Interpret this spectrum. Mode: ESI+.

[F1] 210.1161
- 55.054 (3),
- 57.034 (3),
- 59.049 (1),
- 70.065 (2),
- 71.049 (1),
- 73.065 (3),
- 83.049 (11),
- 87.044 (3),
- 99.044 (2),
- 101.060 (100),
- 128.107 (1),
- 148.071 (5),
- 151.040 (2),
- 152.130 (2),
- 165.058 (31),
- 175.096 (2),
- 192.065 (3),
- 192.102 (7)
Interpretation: Losses from the precursor: C2H7N to 165.058. Formula candidates: C8H20NO3S+ (score 0.81, explains 74%). The first would be C8H19NO3S as [M+H]+. If C8H20NO3S+: assigned ions: 165.058 C6H13O3S+, 101.060 C5H9O2+, 83.049 C5H7O+. Retention time: 1.5 min.

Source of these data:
Species named by the depositors: Cyanobacteria
Mass spectrometer: Q Exactive
Study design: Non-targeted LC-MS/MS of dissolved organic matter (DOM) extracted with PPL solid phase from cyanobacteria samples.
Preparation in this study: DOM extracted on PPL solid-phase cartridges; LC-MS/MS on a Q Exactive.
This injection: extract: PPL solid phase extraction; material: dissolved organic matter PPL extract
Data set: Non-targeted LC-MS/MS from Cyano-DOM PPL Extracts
